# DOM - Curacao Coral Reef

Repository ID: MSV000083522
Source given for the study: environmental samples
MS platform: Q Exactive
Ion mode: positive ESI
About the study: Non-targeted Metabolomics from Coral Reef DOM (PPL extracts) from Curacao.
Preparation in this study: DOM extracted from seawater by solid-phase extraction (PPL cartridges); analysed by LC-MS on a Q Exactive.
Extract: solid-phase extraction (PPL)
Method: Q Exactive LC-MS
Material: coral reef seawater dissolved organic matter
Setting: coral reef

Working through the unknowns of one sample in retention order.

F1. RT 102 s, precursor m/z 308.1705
High, > 50 %: 276.144 [C12H22NO6+ (CH4O lost)]. Mid, 10–50 %: 83.049 [C5H7O+]; 84.045 [C4H6NO+]; 98.060 [C5H8NO+]; 99.044 [C5H7O2+]; 100.076 [C5H10NO+]; 111.044 [C6H7O2+ (C7H19NO5 lost)]; 126.055 [C6H8NO2+ (C7H18O5 lost)]; 130.086 [C6H12NO2+ (C7H14O5 lost)]; 138.055 [C7H8NO2+ (C6H18O5 lost)]; 170.081; 258.134 [C12H20NO5+ (CH6O2 lost)]; 290.142; 291.134.
Identity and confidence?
Tentative composition C13H26NO7+. (p = 0.72)

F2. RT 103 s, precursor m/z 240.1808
High, > 50 %: 89.060 [C4H9O2+ (C6H17NO3 lost)]; 195.123 [C8H19O5+ (C2H7N lost)]. Mid, 10–50 %: 133.086. Low, ≤ 10 %: 107.070 [C4H11O3+ (piece *OCCOCCO)]; 151.097 [C6H15O4+ (piece *OCCOCCOCCO)]; 155.034; 177.112 [C8H17O4+ (C2H9NO lost)].
Best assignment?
Likely 3,6,9,12-Tetraoxatetradecan-1-ol, CCOCCOCCOCCOCCO (C10H22O5, [M+NH4]+). Likely class: Organooxygen compounds. (p = 0.73).
Candidates for C10H22O5 [M+NH4]+, with the chance of each: 3,6,9,12-Tetraoxatetradecan-1-ol, CCOCCOCCOCCOCCO 73%; none of these 27%

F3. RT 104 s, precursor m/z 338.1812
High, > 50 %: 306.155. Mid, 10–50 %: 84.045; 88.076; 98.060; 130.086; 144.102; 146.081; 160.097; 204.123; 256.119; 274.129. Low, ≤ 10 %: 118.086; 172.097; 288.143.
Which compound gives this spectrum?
Losses from the precursor: CH4O to 306.155. Formula candidates: C14H28NO8+ (91% of fragment height). Under C14H28NO8+: peaks explained: 306.155 C13H24NO7+, 288.143 C13H22NO6+, 274.129 C12H20NO6+, 256.119 C12H18NO5+, 204.123 C9H18NO4+, 172.097 C8H14NO3+, 160.097 C7H14NO3+. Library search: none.
